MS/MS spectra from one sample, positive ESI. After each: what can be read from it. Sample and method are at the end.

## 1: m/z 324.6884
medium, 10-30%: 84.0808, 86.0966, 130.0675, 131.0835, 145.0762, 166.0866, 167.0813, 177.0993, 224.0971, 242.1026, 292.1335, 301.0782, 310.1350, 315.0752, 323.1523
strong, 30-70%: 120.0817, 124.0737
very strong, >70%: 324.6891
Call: By mass alone: 86.0966 C5H12N+, 84.0808 C5H10N+. Possible markers: 86.0966 (leucine or isoleucine immonium), 84.0808 (lysine or pipecolate immonium). Elutes at 2.6 min.

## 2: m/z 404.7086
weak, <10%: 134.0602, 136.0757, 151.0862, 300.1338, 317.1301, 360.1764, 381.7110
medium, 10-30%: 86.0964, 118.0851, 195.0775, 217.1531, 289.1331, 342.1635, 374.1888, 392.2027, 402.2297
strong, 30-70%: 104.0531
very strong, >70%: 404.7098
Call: By mass alone: 118.0851 C5H12NO2+, 86.0964 C5H12N+. Possible markers: 86.0964 (leucine or isoleucine immonium). Elutes at 2.5 min.

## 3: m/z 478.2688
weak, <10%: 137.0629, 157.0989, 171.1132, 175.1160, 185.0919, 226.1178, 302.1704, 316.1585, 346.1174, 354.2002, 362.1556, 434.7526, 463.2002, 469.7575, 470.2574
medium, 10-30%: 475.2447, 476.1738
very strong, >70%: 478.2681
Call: Tentative composition C23H36N5O6+. A better scan would help confirm this. Estimated probability 0.53. Elutes at 2.4 min.
Peaks: 157.0989 C12H13+ | 171.1132 C8H15N2O2+ | 175.1160 C6H15N4O2+ | 185.0919 C8H13N2O3+ | 226.1178 C10H16N3O3+ | 316.1585 C12H22N5O5+ | 354.2002 C17H28N3O5+ | 478.2681 C23H36N5O6+ (precursor)

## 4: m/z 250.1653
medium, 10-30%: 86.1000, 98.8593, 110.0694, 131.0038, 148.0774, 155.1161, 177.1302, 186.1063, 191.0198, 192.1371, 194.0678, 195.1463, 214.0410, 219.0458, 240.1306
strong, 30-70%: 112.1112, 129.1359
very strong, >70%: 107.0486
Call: By mass alone: 112.1112 C7H14N+. Elutes at 2.4 min.

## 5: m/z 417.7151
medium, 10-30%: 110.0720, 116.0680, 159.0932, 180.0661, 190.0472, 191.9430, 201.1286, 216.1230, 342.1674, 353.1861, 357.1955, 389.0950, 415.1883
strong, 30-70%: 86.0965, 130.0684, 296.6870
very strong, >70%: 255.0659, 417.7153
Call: By mass alone: 86.0965 C5H12N+. Possible markers: 86.0965 (leucine or isoleucine immonium). Elutes at 2.7 min.

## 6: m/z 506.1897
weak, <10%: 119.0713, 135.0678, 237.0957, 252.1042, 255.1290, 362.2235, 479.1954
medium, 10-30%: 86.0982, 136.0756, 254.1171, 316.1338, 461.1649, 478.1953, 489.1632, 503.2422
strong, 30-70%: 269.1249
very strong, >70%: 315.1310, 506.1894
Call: Likely formula C27H27N3O7 ([M+H]+, ion C27H28N3O7+). Class: Carboxylic acids and derivatives. A better scan would help confirm this. Estimated probability 0.92. Elutes at 2.5 min.
Peaks: 119.0713 C5H11O3+ | 136.0756 C8H10NO+ | 237.0957 C9H17O7+ | 252.1042 C9H18NO7+ | 254.1171 C16H16NO2+ | 269.1249 C16H17N2O2+ | 315.1310 C17H19N2O4+ | 461.1649 C26H25N2O6+ | 478.1953 C26H28N3O6+ | 489.1632 C27H25N2O7+ | 506.1894 C27H28N3O7+ (precursor)
Possible structures for C27H27N3O7 [M+H]+ (probability): NC1Cc2ccc(O)c(c2)Oc2ccc(cc2)CC(C(=O)O)NC(=O)C(Cc2ccc(O)cc2)NC1=O (in silico) 0.13 | other 0.87

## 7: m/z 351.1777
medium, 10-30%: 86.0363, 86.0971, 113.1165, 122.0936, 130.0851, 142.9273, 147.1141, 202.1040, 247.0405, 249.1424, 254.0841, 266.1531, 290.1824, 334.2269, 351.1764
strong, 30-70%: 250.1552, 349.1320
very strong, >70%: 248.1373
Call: By mass alone: 86.0971 C5H12N+. Possible markers: 86.0971 (leucine or isoleucine immonium). Elutes at 2.8 min.

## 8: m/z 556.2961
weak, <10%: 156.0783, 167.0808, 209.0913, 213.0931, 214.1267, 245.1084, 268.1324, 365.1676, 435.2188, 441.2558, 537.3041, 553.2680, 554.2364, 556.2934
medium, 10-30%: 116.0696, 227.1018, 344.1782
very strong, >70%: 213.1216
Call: Likely formula C25H41N5O9 ([M+H]+, ion C25H42N5O9+). A better scan would help confirm this. Estimated probability 0.85. Elutes at 2.4 min.
Peaks: 116.0696 C5H10NO2+ | 156.0783 C11H10N+ | 167.0808 C8H11N2O2+ | 209.0913 C10H13N2O3+ | 213.1216 C10H17N2O3+ | 227.1018 C10H15N2O4+ | 268.1324 C17H18NO2+ | 556.2934 C25H42N5O9+ (precursor)
Possible structures for C25H41N5O9 [M+H]+ (probability): CC(=O)NC(C(=O)NC(C(=O)NC(C(=O)N1CCCC1C(=O)N1CCCC1C(=O)O)C(C)C)C(C)O)C(C)O (in silico) 0.17 | other 0.83

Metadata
Organism: Mus musculus
Mass spectrometer: maXis
Time: 6 months
Extract: ethanol-water (9:1)
Strain: C57Bl/6
Method: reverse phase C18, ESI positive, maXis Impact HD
Material: feces
Treatment: normal chow diet
Antibiotics: none
Data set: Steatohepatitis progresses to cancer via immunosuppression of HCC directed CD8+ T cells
